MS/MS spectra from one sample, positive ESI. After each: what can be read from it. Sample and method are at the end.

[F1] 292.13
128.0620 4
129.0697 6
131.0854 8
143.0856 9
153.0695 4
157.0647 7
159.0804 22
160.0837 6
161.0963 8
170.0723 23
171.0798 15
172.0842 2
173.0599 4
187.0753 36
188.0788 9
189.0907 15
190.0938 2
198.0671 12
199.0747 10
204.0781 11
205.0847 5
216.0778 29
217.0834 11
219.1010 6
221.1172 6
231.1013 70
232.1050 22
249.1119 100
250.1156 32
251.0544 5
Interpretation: Likely calcium adduct ion: CaC10H24N2O5+. Elutes at 2.7 min.

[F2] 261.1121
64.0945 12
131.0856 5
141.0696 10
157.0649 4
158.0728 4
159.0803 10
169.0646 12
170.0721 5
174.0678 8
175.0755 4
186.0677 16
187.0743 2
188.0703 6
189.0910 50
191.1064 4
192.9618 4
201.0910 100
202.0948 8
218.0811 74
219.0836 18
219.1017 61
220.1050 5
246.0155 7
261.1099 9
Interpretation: Low-mass fragments fit 141.0696 C11H9+. No confident formula. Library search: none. Elutes at 2.6 min.

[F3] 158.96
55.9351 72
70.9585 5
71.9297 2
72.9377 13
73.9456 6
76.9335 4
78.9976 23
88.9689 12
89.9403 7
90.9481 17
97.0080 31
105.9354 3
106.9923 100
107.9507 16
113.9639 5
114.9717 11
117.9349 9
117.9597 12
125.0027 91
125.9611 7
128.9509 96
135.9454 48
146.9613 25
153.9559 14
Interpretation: Likely inorganic or metal-containing ion. Elutes at 2.6 min.

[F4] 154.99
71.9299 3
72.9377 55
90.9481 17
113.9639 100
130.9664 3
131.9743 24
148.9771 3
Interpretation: Likely inorganic or metal-containing ion. Elutes at 2.7 min.

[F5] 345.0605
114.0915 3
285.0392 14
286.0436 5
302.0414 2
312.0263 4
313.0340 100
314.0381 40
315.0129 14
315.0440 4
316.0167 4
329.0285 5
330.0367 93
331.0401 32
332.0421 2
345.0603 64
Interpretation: No confident formula. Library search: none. Elutes at 2.6 min.

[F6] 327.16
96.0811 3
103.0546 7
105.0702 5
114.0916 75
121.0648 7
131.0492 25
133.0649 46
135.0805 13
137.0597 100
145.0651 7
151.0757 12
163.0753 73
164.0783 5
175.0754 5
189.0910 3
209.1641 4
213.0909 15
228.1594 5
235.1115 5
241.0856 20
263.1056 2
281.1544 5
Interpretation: Low-mass fragments fit 135.0805 C9H11O+, 121.0648 C8H9O+, 114.0916 C6H12NO+, 103.0546 C8H7+. No confident formula. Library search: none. Elutes at 2.7 min.

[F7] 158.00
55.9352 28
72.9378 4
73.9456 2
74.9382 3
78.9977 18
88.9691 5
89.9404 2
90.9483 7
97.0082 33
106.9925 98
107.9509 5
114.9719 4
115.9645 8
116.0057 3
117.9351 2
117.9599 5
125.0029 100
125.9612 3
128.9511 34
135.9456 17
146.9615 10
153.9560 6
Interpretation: Likely inorganic or metal-containing ion. Elutes at 2.7 min.

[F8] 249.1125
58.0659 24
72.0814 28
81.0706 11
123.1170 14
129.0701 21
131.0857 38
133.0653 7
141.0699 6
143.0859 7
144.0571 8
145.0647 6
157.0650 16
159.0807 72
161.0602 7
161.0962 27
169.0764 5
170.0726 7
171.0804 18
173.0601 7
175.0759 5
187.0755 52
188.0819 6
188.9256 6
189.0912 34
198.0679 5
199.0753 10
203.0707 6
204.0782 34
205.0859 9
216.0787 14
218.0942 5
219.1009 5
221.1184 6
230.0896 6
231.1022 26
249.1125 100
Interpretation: Low-mass fragments fit 143.0859 C11H11+, 141.0699 C11H9+, 131.0857 C10H11+, 129.0701 C10H9+, 123.1170 C9H15+, 81.0706 C6H9+, 72.0814 C4H10N+. No confident formula. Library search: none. Elutes at 2.7 min.

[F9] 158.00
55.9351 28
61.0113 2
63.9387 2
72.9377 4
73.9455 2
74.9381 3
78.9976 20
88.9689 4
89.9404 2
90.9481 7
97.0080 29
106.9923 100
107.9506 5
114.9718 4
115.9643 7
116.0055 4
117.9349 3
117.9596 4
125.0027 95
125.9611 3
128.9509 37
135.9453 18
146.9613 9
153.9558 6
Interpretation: Likely inorganic or metal-containing ion. Elutes at 2.5 min.

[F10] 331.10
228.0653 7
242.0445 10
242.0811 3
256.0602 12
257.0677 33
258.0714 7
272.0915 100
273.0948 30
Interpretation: Tentative composition C17H16NO6+. What was isolated is the M+1 isotope of that ion. Elutes at 2.6 min.

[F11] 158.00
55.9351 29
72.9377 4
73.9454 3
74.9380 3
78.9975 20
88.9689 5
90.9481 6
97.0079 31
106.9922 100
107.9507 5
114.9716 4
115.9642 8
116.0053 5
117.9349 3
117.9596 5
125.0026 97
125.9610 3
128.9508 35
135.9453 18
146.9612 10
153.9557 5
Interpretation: Likely inorganic or metal-containing ion. Elutes at 2.7 min.

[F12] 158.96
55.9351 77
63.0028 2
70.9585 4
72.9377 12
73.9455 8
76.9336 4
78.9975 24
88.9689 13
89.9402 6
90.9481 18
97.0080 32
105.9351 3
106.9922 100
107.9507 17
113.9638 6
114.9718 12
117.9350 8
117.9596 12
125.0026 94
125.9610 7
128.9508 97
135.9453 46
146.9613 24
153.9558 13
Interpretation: Likely inorganic or metal-containing ion. Elutes at 2.6 min.

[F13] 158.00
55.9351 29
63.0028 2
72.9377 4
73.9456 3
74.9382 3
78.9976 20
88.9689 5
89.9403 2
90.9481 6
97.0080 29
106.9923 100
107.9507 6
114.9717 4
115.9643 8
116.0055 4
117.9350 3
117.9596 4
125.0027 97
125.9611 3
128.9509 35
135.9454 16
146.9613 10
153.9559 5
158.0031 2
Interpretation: Likely inorganic or metal-containing ion. Elutes at 2.6 min.

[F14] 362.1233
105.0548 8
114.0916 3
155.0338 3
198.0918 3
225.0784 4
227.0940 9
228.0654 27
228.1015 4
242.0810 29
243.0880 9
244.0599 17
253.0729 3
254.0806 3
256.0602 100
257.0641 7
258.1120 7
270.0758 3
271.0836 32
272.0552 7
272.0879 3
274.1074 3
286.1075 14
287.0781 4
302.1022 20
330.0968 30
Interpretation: Low-mass fragments fit 105.0548 C4H9O3+. No confident formula. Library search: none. Elutes at 2.7 min.

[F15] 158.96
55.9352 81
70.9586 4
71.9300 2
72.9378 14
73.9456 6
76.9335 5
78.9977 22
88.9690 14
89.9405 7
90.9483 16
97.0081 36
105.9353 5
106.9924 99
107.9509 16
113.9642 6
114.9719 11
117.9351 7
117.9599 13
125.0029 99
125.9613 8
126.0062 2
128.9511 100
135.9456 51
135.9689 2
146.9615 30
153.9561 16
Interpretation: Likely inorganic or metal-containing ion. Elutes at 2.7 min.

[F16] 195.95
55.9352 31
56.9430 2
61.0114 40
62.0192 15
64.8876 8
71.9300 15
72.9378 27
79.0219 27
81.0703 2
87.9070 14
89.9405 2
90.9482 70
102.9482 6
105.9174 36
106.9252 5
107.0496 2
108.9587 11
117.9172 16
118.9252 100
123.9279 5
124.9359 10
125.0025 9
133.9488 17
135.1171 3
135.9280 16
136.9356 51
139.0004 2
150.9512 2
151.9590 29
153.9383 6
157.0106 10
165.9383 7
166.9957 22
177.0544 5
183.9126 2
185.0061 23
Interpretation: Likely inorganic or metal-containing ion. Elutes at 2.7 min.

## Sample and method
Species: Euphorbiaceae
Instrument: Q-Exactive Plus
Preparation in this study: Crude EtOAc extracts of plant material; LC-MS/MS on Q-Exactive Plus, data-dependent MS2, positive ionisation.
Run details: extract: ethyl acetate; setting: New Caledonia; method: Q-Exactive Plus, ddMS2, positive mode; material: plant crude extract
Title: New Caledonian Euphorbiaceae part2
